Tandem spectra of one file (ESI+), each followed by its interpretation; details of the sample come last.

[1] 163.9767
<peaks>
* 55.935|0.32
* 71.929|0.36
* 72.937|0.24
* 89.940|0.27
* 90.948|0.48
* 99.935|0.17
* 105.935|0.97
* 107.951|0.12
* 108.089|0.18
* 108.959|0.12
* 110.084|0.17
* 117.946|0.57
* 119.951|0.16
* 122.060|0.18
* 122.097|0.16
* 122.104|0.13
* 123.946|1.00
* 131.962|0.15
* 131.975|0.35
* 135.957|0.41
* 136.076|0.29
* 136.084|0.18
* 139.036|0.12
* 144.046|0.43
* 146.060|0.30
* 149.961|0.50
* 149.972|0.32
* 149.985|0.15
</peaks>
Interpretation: Likely inorganic or metal-containing ion. (p = 0.80). Retention time: 4.1 min.

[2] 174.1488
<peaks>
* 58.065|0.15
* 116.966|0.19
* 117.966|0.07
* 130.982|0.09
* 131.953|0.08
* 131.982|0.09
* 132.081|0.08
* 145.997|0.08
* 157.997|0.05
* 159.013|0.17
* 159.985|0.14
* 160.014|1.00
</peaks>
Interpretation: Tentative composition C9H20NO2+. Much of the strong signal is not assigned to this ion. Retention time: 4.1 min.

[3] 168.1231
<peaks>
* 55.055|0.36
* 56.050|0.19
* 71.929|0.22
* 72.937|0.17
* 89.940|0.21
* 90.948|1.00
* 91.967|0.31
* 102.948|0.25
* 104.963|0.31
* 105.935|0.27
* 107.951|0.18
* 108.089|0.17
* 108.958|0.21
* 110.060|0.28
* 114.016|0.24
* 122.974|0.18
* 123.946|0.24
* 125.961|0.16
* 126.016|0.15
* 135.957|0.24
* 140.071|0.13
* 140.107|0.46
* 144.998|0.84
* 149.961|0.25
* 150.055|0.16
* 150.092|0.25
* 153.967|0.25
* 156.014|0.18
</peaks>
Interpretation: Likely inorganic or metal-containing ion. A better scan would help confirm this. (p = 0.78). Retention time: 4.0 min.

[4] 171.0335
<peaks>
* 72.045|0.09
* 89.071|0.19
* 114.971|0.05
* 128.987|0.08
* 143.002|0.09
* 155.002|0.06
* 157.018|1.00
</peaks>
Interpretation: Likely calcium adduct ion: CaC7H10NNa+. (p = 0.72). Retention time: 4.1 min.

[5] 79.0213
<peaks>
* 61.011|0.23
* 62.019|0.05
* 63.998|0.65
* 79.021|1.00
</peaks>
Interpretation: Dimethyl sulfoxide, C[S+](C)[O-]; C2H6OS, [M+H]+. No standard was run. (p = 0.90). Retention time: 4.0 min.
Ranked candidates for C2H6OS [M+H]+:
  Dimethyl sulfoxide, C[S+](C)[O-]: 90%
  not listed: 10%
Assigned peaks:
  m/z 61.011 C2H5S+ (loss of H2O)
  m/z 79.021 C2H7OS+ precursor

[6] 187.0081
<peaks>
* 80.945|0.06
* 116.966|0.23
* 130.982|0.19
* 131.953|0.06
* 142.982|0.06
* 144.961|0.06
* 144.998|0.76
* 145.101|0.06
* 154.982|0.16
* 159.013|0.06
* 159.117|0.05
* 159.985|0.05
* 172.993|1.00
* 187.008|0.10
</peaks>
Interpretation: Neutral losses: CH4O to 154.982, C2H2O to 144.998. Retention time: 4.0 min.

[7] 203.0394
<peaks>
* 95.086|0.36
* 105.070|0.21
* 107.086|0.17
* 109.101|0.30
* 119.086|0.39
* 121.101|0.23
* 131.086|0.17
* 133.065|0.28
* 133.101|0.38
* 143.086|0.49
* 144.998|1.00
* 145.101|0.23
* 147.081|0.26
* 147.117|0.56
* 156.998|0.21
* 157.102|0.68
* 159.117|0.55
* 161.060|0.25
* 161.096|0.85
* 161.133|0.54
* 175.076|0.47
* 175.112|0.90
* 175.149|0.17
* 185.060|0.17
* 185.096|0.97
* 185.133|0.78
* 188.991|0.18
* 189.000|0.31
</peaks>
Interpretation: Neutral losses: C2H6O to 156.998. Low-mass fragments fit 107.086 C8H11+, 105.070 C8H9+, 95.086 C7H11+. Retention time: 4.2 min.

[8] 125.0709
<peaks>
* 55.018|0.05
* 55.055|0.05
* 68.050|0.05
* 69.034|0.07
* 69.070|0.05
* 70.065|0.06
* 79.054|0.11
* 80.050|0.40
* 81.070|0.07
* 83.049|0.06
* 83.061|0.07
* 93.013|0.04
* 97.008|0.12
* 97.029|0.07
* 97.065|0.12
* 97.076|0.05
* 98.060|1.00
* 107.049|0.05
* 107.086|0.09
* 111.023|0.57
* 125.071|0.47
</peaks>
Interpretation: Ion C6H9N2O+, likely [M+H]+ of C6H8N2O; structure open. (p = 0.75). Retention time: 4.0 min.
Assigned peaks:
  m/z 55.018 C3H3O+ (loss of C3H6N2)
  m/z 55.055 C4H7+ (loss of C2H2N2O)
  m/z 68.050 C4H6N+ (loss of C2H3NO)
  m/z 69.034 C4H5O+ (loss of C2H4N2)
  m/z 69.070 C5H9+ (loss of CN2O)
  m/z 70.065 C4H8N+ (loss of C2HNO)
  m/z 80.050 C5H6N+ (loss of CH3NO)
  m/z 83.049 C5H7O+ (loss of CH2N2)
  m/z 83.061 C4H7N2+ (loss of C2H2O)
  m/z 97.076 C5H9N2+ (loss of CO)
  m/z 98.060 C5H8NO+ (loss of HCN)
  m/z 125.071 C6H9N2O+ precursor

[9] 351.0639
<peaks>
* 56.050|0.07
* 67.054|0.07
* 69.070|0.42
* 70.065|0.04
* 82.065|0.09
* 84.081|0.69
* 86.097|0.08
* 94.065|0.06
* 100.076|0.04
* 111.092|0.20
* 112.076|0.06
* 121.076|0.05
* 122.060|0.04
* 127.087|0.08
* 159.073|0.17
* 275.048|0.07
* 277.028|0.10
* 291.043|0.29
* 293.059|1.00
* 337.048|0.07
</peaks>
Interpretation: Neutral losses: C2H4O2 to 291.043. Low-mass fragments fit 127.087 C6H11N2O+, 112.076 C6H10NO+, 111.092 C6H11N2+, 94.065 C6H8N+, 86.097 C5H12N+, 84.081 C5H10N+, 82.065 C5H8N+, 69.070 C5H9+, 67.054 C5H7+, 56.050 C3H6N+. Ranked ion formulas (unconfirmed): C15H15N2O6S+ (score 0.09, explains 95%). Retention time: 4.1 min.

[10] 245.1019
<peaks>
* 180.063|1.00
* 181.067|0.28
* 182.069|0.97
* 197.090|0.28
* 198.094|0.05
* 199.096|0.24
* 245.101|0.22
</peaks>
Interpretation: Tentative composition C8H14F3N2O3+. What was isolated is the M+2 isotope of that ion. Retention time: 4.1 min.

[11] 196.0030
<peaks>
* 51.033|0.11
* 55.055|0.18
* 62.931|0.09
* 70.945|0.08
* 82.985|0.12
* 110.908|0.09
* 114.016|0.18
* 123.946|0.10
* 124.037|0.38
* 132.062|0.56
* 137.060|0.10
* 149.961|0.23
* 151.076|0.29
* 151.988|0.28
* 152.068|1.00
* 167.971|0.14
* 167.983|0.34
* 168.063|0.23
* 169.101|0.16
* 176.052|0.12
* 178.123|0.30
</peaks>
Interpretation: Likely iron adduct ion: FeC4H12O5+. A better scan would help confirm this. (p = 0.95). Retention time: 4.2 min.

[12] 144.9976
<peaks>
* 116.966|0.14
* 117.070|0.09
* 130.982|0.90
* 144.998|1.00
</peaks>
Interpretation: Likely inorganic or metal-containing ion. (p = 0.80). Retention time: 4.3 min.

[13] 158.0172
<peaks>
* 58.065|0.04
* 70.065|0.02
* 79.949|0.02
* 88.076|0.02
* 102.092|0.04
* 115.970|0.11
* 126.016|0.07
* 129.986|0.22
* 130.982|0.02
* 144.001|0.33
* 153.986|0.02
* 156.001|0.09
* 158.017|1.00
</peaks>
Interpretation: Likely metal adduct ion. (p = 0.65). Retention time: 4.1 min.

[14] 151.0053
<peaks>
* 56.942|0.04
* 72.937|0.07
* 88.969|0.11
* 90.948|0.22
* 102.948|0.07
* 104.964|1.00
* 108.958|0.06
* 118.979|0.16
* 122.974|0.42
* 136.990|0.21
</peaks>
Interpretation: Likely inorganic or metal-containing ion. (p = 0.80). Retention time: 4.1 min.

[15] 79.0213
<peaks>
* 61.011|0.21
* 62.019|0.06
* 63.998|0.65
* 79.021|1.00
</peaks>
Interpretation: Dimethyl sulfoxide, C[S+](C)[O-]; C2H6OS, [M+H]+. No standard was run. (p = 0.90). Retention time: 4.2 min.
Ranked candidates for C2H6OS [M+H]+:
  Dimethyl sulfoxide, C[S+](C)[O-]: 90%
  not listed: 10%
Assigned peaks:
  m/z 61.011 C2H5S+ (loss of H2O)
  m/z 79.021 C2H7OS+ precursor

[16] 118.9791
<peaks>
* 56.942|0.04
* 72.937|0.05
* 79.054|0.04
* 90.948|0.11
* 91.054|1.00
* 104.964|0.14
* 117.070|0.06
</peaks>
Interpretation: Neutral losses: C2H4 to 90.948. Retention time: 4.2 min.

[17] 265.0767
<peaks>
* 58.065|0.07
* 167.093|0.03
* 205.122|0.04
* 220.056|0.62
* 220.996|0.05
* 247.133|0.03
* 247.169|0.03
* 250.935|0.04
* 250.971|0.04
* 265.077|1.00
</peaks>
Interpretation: Tentatively N(6)-trifluoroacetyl-lysine, NC(CCCCNC(=O)C(F)(F)F)C(=O)O (C8H13F3N2O3, [M+Na]+). Class: Carboxylic acids and derivatives. This ion alone may not settle the call. (p = 0.58). Retention time: 4.1 min.
Assigned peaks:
  m/z 58.065 C3H8N+
  m/z 220.056 C7H10F3NNaO2+ (loss of CH3NO)
  m/z 265.077 C8H13F3N2NaO3+ precursor

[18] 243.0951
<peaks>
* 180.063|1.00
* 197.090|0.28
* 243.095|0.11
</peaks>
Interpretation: Tentatively N(6)-trifluoroacetyl-lysine, NC(CCCCNC(=O)C(F)(F)F)C(=O)O (C8H13F3N2O3, [M+H]+). (p = 0.64). Retention time: 4.0 min.
Ranked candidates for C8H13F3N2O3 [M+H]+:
  N(6)-trifluoroacetyl-lysine, NC(CCCCNC(=O)C(F)(F)F)C(=O)O: 64%
  not listed: 36%
Assigned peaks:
  m/z 180.063 C7H9F3NO+ (loss of CH5NO2)
  m/z 197.090 C7H12F3N2O+ (loss of CH2O2)
  m/z 243.095 C8H14F3N2O3+ precursor

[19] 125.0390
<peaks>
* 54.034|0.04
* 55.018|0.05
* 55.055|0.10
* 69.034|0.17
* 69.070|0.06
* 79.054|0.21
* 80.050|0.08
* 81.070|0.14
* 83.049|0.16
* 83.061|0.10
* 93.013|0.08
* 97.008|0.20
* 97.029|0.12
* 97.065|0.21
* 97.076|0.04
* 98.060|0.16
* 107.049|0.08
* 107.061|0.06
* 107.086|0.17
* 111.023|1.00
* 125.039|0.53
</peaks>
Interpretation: Neutral losses: C2H4 to 97.008. Retention time: 4.2 min.

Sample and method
Acquired on: Q Exactive HF
Preparation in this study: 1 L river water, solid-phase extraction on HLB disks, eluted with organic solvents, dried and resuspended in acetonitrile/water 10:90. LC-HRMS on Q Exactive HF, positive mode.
Setting: river, Luxembourg monitoring
Extract: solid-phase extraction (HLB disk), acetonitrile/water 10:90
Material: river surface water
Method: LC-HRMS Q Exactive HF, positive mode
Title: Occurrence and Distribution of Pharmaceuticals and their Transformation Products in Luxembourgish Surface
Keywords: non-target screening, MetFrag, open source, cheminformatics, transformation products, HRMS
